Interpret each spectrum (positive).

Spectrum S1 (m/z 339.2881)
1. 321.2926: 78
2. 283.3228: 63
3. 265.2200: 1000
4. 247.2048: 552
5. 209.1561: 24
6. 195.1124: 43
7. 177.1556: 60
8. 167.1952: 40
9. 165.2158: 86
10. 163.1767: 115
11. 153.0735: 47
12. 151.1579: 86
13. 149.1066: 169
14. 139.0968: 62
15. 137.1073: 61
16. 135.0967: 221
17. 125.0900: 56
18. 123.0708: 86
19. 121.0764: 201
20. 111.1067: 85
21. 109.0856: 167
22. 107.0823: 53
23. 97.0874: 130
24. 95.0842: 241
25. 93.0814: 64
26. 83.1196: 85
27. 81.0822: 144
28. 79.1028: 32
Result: Ion formula C21H39O3+; adduct and structure open. A better scan would help confirm this. Some main peaks are unassigned, so the spectrum may be mixed. Elutes at 1394 s.

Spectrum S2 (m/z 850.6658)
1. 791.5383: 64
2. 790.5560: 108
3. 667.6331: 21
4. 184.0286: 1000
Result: A weak lead: PC 42:3, C50H94NO8P, [M+H-H2O]+. Elutes at 1369 s.
Fragment ions: 184.0286: C8H9O3P+•

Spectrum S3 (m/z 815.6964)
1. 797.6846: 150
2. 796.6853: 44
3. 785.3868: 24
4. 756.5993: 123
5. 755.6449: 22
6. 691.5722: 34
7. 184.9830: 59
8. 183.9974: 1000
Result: Tentative composition C47H96N2O6P+. A better scan would help confirm this. Some main peaks are unassigned, so the spectrum may be mixed. Elutes at 1409 s.

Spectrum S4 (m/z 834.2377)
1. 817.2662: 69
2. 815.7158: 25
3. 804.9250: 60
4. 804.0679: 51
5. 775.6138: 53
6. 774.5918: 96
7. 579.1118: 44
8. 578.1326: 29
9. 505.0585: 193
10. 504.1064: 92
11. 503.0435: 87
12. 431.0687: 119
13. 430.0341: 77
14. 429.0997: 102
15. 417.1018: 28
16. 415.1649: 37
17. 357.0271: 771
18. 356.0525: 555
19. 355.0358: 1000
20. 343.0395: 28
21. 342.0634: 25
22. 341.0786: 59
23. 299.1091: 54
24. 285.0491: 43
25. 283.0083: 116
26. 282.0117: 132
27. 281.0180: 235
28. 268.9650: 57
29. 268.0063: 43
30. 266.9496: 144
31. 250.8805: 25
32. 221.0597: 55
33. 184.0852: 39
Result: Likely siloxane background ion. A better scan would help confirm this. Elutes at 1404 s.

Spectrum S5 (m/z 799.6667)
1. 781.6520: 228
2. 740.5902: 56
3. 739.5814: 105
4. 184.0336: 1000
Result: Tentative composition C46H92N2O6P+. A better scan would help confirm this. Some main peaks are unassigned, so the spectrum may be mixed. Elutes at 1375 s.

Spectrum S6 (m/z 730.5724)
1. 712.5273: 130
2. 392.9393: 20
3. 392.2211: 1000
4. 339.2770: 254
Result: Tentative composition C41H81NO7P+. Elutes at 1368 s.

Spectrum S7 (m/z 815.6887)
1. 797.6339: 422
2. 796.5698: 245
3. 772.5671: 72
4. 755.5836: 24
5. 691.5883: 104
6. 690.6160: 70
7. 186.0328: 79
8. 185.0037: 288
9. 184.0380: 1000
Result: Tentative composition C47H94N2O6P+. The selected precursor is its M+2 isotope peak. Elutes at 1370 s.

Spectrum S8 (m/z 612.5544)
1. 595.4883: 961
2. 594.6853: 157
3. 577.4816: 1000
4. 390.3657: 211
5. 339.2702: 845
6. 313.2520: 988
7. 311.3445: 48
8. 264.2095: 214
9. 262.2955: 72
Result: Ion formula C37H74NO5+; adduct and structure open. A better scan would help confirm this. Elutes at 1387 s.

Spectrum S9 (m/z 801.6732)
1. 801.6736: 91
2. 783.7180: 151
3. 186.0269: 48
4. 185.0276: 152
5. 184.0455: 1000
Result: Tentative composition C46H92N2O6P+. The selected precursor is its M+2 isotope peak. Elutes at 1367 s.

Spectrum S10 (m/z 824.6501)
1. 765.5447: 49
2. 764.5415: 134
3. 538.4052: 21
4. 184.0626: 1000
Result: Tentative composition C48H91NO7P+. A better scan would help confirm this. Some main peaks are unassigned, so the spectrum may be mixed. Elutes at 1366 s.

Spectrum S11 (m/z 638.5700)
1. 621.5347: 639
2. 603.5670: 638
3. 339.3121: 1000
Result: Tentative composition C39H76NO5+. Elutes at 1391 s.

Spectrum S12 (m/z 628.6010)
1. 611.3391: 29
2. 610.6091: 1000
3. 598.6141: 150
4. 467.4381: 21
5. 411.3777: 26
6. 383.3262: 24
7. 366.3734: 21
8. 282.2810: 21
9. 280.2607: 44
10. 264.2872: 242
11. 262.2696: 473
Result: Ion formula C42H78NO2+; adduct and structure open. A better scan would help confirm this. Some main peaks are unassigned, so the spectrum may be mixed. Elutes at 1410 s.

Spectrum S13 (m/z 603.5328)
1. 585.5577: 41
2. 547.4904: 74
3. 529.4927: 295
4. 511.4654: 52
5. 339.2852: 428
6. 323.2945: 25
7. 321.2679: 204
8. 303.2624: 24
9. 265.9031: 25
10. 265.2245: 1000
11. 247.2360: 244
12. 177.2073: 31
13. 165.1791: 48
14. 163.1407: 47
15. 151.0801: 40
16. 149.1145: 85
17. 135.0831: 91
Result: Tentative composition C39H71O4+. A better scan would help confirm this. Some main peaks are unassigned, so the spectrum may be mixed. Elutes at 1393 s.

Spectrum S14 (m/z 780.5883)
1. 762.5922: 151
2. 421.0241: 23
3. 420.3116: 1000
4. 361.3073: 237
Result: Tentative composition C45H83NO7P+. Elutes at 1372 s.
Fragment ions: 420.3116: C25H42NO4+

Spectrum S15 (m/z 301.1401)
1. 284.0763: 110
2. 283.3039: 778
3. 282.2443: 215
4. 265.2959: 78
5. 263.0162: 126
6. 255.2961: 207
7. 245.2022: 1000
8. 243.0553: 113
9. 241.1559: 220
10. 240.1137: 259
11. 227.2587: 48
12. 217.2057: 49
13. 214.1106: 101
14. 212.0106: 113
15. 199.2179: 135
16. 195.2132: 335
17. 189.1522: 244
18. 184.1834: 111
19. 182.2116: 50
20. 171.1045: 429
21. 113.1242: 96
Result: Tentative composition C16H22NaO4+. A better scan would help confirm this. Elutes at 1409 s.

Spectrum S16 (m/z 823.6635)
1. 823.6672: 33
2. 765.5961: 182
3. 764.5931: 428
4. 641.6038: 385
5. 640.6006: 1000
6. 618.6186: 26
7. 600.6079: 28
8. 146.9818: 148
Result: Likely formula C46H93N2O6P ([M+Na]+, ion C46H93N2NaO6P+). Likely class: Sphingolipids. Elutes at 1412 s.
Fragment ions: 823.6672: C46H93N2NaO6P+ precursor; 764.5931: C43H84NNaO6P+ (C3H9N lost); 146.9818: C2H5NaO4P+

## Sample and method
Species: Homo sapiens
Method: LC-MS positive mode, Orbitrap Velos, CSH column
Extract: modified Folch chloroform/methanol
Material: plasma
Dataset: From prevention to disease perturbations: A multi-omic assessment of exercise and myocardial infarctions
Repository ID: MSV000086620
